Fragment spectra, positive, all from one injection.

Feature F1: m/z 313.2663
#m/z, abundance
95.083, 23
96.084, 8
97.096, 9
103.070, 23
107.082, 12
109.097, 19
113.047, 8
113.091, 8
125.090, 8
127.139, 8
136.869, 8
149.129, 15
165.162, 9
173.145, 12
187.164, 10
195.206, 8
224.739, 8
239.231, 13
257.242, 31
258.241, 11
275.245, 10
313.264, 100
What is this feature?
No confident formula. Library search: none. Observed at 479 s.

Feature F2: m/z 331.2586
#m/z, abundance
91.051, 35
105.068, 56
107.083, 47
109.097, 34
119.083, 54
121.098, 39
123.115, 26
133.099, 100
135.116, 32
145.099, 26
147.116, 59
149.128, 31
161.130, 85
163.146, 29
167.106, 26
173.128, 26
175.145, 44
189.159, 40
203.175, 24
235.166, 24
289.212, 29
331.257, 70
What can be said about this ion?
Precursor loses C3H6 to 289.212. Fragments with one fitting formula: 135.116 C10H15+. No confident formula. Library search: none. Observed at 529 s.

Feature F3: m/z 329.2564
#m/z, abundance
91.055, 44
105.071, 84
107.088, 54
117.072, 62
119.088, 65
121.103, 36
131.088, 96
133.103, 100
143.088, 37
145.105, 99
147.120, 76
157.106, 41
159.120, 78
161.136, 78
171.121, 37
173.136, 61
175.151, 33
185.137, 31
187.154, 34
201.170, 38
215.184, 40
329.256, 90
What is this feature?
Fragments with one fitting formula: 91.055 C7H7+. No confident formula. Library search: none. Observed at 511 s.

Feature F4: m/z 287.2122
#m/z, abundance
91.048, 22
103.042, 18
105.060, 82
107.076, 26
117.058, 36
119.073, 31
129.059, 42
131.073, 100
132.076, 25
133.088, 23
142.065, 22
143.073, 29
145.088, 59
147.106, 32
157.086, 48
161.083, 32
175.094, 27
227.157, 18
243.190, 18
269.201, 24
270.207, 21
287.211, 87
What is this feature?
Precursor loses H2O to 269.201. Fragments with one fitting formula: 142.065 C10H8N+. No confident formula. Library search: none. Observed at 518 s.

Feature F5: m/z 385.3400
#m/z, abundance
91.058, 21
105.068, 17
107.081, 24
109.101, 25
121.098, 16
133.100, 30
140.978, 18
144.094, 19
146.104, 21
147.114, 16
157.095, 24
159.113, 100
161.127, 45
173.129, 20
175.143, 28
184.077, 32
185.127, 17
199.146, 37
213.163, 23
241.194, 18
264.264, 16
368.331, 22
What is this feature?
Fragments with one fitting formula: 109.101 C8H13+. No confident formula. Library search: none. Observed at 550 s.

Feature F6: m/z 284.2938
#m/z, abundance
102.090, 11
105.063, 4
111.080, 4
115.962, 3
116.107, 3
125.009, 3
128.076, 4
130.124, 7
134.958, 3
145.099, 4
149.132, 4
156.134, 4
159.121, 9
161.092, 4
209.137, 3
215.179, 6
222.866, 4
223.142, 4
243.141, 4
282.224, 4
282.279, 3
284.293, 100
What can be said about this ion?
Ion formula probably C18H38NO+. Observed at 551 s.

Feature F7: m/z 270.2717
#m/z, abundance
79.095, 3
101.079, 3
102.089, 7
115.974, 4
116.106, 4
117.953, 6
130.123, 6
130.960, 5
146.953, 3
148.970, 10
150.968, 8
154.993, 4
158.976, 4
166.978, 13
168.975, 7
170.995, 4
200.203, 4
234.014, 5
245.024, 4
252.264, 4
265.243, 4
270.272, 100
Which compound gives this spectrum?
No confident formula. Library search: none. Observed at 505 s.

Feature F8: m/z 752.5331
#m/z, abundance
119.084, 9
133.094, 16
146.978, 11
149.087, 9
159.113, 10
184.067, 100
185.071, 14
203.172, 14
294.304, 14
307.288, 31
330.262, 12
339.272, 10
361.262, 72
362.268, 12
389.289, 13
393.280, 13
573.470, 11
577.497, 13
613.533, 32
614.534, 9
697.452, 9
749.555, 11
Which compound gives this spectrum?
No confident formula. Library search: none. Observed at 526 s.

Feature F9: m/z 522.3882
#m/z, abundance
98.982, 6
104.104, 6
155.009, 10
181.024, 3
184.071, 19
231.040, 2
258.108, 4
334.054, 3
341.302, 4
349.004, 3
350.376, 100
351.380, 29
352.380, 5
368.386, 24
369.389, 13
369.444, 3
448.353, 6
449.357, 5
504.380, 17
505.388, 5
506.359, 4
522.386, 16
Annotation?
Tentatively the lipid LPE O-22:1 (C27H56NO6P, [M+H]+). Observed at 534 s.
Peak formulas, by exact mass: 522.386: C27H57NO6P+ (precursor); 506.359: C26H53NO6P+ loss of CH4; 504.380: C27H55NO5P+ loss of H2O; 448.353: C24H51NO4P+ loss of C3H6O2; 368.386: C24H50NO+; 350.376: C24H48N+; 341.302: C21H41O3+; 184.071: C5H15NO4P+; 155.009: C3H8O5P+; 98.982: H4O4P+

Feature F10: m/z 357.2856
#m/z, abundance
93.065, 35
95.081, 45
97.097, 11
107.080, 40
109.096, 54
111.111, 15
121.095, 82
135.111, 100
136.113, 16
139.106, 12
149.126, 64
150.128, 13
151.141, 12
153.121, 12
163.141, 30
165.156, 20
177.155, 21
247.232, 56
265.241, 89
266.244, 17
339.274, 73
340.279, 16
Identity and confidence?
Precursor loses H2O to 339.274. Fragments with one fitting formula: 135.111 C5H15N2O2+. No confident formula. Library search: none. Observed at 499 s.

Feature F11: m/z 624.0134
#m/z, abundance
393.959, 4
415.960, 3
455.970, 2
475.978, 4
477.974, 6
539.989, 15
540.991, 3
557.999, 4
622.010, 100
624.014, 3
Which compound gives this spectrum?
Reads as inorganic or metal-containing ion. Observed at 526 s.

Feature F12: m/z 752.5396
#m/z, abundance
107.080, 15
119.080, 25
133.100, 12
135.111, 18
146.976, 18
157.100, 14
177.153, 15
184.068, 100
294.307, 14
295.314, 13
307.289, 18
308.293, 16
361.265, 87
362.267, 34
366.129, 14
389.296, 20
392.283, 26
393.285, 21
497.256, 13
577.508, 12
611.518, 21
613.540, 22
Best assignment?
Precursor loses C2H8NO4P to 611.518. Fragments with one fitting formula: 119.080 C4H11N2O2+, 107.080 C3H11N2O2+. No confident formula. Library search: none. Observed at 491 s.

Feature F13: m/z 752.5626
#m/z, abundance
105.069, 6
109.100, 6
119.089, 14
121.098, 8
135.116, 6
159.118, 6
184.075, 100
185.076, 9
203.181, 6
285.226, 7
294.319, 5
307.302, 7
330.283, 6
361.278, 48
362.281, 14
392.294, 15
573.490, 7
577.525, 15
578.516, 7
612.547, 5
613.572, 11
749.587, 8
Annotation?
Likely formula C43H78NO7P ([M+H]+, ion C43H79NO7P+). A better scan would help confirm this. Observed at 557 s.
Peak formulas, by exact mass: 612.547: C37H75NO3P+; 577.525: C34H74O4P+; 392.294: C27H38NO+; 184.075: C12H10NO+; 135.116: C10H15+; 109.100: C8H13+; 105.069: C8H9+

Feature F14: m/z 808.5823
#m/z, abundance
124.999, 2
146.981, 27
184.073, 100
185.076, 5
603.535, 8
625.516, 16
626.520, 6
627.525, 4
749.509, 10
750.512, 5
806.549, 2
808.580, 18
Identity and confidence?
Ion formula probably C44H84NNaO8P+. A better scan would help confirm this. Observed at 512 s.
Peak formulas, by exact mass: 808.580: C44H84NNaO8P+ (precursor); 749.509: C41H75NaO8P+ loss of C3H9N; 146.981: C2H5NaO4P+

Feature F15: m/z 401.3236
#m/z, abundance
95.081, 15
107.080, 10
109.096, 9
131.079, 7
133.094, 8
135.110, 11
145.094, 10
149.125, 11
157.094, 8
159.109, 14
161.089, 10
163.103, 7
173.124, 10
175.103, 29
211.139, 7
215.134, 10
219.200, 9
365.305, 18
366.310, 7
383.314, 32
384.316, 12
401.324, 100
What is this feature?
Precursor loses H2O to 383.314. Fragments with one fitting formula: 107.080 C3H11N2O2+. No confident formula. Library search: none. Observed at 573 s.

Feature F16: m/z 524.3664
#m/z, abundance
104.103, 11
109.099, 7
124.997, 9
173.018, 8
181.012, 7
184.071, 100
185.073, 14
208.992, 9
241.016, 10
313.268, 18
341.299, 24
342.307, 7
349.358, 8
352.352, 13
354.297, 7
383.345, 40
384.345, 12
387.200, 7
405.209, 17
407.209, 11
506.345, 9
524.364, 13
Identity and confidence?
Composition C26H55NO7P+; not identified further. A better scan would help confirm this. Observed at 485 s.
Peak formulas, by exact mass: 524.364: C26H55NO7P+ (precursor); 384.345: C23H46NO3+; 354.297: C21H40NO3+; 184.071: C5H15NO4P+

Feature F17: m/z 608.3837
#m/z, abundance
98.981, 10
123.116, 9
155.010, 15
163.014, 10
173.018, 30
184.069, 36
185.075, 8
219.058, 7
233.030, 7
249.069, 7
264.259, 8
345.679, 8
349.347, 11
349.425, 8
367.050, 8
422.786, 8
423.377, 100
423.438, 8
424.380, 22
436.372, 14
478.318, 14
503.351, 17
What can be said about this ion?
Ion formula probably C26H58NO14+. This spectrum alone may not be enough to confirm it. Observed at 528 s.

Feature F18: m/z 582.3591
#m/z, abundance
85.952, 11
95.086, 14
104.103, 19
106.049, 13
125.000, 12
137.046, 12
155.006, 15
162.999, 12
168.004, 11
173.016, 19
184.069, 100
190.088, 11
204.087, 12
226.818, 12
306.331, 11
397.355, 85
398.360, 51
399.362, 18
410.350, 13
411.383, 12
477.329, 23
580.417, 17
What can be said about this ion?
Fragments with one fitting formula: 106.049 C3H8NO3+, 95.086 C7H11+. No confident formula. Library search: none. Observed at 527 s.

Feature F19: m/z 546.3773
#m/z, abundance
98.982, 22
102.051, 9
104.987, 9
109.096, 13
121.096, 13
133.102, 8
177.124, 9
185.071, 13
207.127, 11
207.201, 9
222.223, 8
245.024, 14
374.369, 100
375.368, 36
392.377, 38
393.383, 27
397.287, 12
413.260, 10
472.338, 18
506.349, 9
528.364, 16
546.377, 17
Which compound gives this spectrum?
Precursor loses H2O to 528.364. No confident formula. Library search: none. Observed at 506 s.

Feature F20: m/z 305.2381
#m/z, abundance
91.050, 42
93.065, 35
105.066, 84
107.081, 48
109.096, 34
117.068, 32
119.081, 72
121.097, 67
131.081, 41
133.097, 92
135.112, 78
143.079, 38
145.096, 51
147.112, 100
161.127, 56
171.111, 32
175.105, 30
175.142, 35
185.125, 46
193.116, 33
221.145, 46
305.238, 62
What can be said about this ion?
No confident formula. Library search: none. Observed at 514 s.

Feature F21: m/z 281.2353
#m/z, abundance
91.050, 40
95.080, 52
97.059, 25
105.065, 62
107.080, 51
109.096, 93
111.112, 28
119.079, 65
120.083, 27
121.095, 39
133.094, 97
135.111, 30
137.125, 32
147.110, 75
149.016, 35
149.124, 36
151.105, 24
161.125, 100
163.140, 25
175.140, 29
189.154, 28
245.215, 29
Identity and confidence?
No confident formula. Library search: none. Observed at 520 s.

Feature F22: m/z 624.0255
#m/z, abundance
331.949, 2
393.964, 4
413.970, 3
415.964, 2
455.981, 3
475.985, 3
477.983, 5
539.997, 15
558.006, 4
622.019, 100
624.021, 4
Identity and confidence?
Reads as inorganic or metal-containing ion. Observed at 493 s.

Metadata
Source: Homo sapiens
Mass spectrometer: maXis
This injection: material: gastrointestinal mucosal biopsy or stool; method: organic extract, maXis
Data set: Human dataset
Repository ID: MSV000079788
